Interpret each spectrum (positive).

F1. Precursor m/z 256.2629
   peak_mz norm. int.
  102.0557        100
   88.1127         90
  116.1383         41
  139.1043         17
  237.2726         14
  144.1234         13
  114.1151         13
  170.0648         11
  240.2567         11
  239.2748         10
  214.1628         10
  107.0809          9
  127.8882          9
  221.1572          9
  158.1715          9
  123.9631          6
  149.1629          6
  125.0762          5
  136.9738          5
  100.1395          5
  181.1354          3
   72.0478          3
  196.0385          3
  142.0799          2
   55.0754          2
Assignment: Tentative composition C16H34NO+. Eluted at 23.1 min.

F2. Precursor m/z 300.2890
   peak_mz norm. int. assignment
  283.2632        100 C18H35O2+ (NH3 lost)
  282.2794         47 C18H36NO+ (H2O lost)
  300.2901         35 C18H38NO2+ precursor
   95.0853         17   C7H11+
  109.1011         14 C8H13+ (C10H25NO2 lost)
  123.1170          7 C9H15+ (C9H23NO2 lost)
   97.1010          7   C7H13+
  239.2372          6 C16H31O+ (C2H7NO lost)
  270.2792          6 C17H36NO+ (CH2O lost)
  137.1325          3
  111.1167          3
  254.2847          2
  151.1488          2
Assignment: Likely Palmitoylethanolamide, CCCCCCCCCCCCCCCC(=O)NCCO or a close isomer (C18H37NO2, [M+H]+). Eluted at 23.2 min.
Chance of each structure for C18H37NO2 [M+H]+: Palmitoylethanolamide, CCCCCCCCCCCCCCCC(=O)NCCO, p=74%; 2-aminoethyl hexadecanoate, CCCCCCCCCCCCCCCC(=O)OCCN, p=4%; other, p=22%

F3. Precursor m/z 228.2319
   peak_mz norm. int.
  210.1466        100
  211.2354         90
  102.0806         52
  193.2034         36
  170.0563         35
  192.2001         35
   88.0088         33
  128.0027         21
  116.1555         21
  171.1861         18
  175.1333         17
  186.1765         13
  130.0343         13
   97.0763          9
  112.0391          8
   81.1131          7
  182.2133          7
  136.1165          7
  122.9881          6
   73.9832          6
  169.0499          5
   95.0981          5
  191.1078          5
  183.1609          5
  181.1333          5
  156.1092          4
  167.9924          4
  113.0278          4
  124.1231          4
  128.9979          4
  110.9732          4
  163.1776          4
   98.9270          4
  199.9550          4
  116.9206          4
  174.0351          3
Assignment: Tentative composition C14H30NO+. This scan alone may not settle the call. Much of the strong signal is not assigned to this ion. Eluted at 23.5 min.

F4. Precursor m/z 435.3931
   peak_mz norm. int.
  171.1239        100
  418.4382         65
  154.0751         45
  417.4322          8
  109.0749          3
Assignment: Composition C27H51N2O2+; not identified further. This scan alone may not settle the call. Eluted at 23.5 min.

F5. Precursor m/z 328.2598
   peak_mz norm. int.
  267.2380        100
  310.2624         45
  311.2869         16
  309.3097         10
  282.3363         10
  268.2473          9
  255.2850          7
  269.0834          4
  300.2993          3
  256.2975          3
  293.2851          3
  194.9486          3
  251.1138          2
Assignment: Tentative composition C20H35NNaO+. This ion alone may not settle the call. Eluted at 23.5 min.

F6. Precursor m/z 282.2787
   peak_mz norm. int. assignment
  282.2795        100 C18H36NO+ precursor
  264.2405         12
  265.2536         11 C18H33O+ (NH3 lost)
  246.2301         10
  247.2432          9 C18H31+ (H2O + NH3 lost)
   97.1010          4 C7H13+ (C11H23NO lost)
  149.1327          3 C11H17+ (C7H19NO lost)
  114.0915          3 C6H12NO+ (C12H24 lost)
  109.1011          3 C8H13+ (C10H23NO lost)
  128.1072          2 C7H14NO+ (C11H22 lost)
  135.1169          2 C10H15+ (C8H21NO lost)
  142.1229          2 C8H16NO+ (C10H20 lost)
   95.0854          2 C7H11+ (C11H25NO lost)
  163.1484          2
  222.2302          2
  170.1542          2 C10H20NO+ (C8H16 lost)
  123.1169          2 C9H15+ (C9H21NO lost)
  111.1171          2 C8H15+ (C10H21NO lost)
  156.1385          2 C9H18NO+ (C9H18 lost)
  198.1855          2 C12H24NO+ (C6H12 lost)
  121.1013          2 C9H13+ (C9H23NO lost)
  100.0755          2 C5H10NO+ (C13H26 lost)
  184.1695          1 C11H22NO+ (C7H14 lost)
  191.1796          1
  212.2006          1 C13H26NO+ (C5H10 lost)
  177.1646          1
  226.2161          1 C14H28NO+ (C4H8 lost)
  137.1327          1 C10H17+ (C8H19NO lost)
  111.0805          1 C7H11O+ (C11H25N lost)
  151.1488          1 C11H19+ (C7H17NO lost)
  139.1117          1 C9H15O+ (C9H21N lost)
  165.1639          1 C12H21+ (C6H15NO lost)
  125.0962          1 C8H13O+ (C10H23N lost)
  107.0858          1 C8H11+ (C10H25NO lost)
   97.0645          1 C6H9O+ (C12H27N lost)
  153.1277          1 C10H17O+ (C8H19N lost)
Assignment: Composition C18H36NO+; not identified further. Eluted at 23.5 min.

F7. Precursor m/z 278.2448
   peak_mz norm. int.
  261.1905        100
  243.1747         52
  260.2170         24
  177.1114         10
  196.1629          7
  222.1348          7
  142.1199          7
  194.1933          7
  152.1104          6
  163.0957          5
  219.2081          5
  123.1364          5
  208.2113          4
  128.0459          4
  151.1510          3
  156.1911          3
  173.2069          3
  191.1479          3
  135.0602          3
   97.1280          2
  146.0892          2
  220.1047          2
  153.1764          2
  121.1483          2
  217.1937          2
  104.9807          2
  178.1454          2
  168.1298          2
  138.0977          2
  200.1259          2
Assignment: Tentative composition C16H33NNaO+. This ion alone may not settle the call. Much of the strong signal is not assigned to this ion. Eluted at 23.6 min.

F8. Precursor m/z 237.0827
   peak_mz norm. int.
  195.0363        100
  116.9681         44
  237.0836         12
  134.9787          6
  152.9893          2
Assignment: Reads as calcium adduct ion (CaC8H21O3S+). Eluted at 23.7 min.

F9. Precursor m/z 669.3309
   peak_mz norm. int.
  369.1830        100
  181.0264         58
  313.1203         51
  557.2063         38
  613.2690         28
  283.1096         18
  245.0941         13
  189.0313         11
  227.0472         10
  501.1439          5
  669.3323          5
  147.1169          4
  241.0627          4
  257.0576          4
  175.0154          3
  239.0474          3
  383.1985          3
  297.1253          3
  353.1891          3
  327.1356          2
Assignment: Tentative formulas, best first: C34H55O9P2+ (100% of fragment height). Eluted at 23.7 min.

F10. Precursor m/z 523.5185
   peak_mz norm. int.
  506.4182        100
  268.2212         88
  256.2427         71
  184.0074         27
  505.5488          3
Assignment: Tentative composition C33H67N2O2+. This scan alone may not settle the call. Much of the strong signal is not assigned to this ion. Eluted at 23.8 min.

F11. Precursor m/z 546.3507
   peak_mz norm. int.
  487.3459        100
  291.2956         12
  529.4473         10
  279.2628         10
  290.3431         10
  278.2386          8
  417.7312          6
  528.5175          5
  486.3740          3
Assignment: Composition C26H54NNaO7P+; not identified further. This scan alone may not settle the call. Eluted at 23.9 min.

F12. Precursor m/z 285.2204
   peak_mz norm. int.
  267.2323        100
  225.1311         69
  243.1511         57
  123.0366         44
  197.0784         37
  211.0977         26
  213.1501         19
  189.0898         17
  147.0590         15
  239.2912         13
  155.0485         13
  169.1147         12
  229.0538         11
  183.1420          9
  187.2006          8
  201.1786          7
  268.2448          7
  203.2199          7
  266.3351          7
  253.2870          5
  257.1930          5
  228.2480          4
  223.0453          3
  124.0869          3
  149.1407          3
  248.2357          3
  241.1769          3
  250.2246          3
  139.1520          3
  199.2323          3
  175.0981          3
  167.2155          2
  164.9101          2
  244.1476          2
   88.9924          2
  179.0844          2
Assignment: Composition C20H29O+; not identified further. This scan alone may not settle the call. Much of the strong signal is not assigned to this ion. Eluted at 23.9 min.

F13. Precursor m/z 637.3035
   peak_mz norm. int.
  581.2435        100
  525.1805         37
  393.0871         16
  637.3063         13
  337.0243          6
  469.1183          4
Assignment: Tentative formulas, best first: C27H50NaO15+ (100% of fragment height); C29H49O15+ (92% of fragment height). Neutral losses: C4H8 to 581.2435. Eluted at 23.9 min.

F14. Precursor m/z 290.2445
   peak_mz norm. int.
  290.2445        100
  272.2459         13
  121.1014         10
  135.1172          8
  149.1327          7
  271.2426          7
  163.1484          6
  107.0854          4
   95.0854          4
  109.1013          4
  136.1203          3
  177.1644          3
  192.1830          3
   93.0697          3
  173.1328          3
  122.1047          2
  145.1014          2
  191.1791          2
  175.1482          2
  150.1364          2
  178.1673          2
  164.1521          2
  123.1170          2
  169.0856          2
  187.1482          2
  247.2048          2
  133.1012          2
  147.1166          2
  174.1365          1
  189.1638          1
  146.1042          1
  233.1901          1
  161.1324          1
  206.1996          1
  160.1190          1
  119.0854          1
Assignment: Fragments with one fitting formula: 123.1170 C9H15+, 109.1013 C8H13+, 95.0854 C7H11+. Eluted at 24.0 min.

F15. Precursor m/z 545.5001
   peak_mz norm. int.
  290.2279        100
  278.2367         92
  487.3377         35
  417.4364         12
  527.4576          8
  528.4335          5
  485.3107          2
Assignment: Tentative composition C33H66N2NaO2+. This ion alone may not settle the call. Much of the strong signal is not assigned to this ion. Eluted at 24.0 min.

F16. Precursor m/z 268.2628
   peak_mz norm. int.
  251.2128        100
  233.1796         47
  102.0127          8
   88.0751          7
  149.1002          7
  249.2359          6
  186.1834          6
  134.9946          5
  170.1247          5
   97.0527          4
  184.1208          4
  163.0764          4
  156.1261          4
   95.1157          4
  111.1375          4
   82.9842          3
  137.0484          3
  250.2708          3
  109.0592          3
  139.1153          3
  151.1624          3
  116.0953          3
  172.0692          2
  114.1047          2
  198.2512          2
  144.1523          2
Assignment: Tentative composition C17H34NO+. This scan alone may not settle the call. Much of the strong signal is not assigned to this ion. Eluted at 24.1 min.

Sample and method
Organism or sample type: Homo sapiens
MS platform: LTQ Orbitrap Velos
Treatment: MERS-CoV delta16 mutant infection
Time: 12 hours
Method: lipidomics, positive mode
Material: Calu-3 2B4 cells
Study: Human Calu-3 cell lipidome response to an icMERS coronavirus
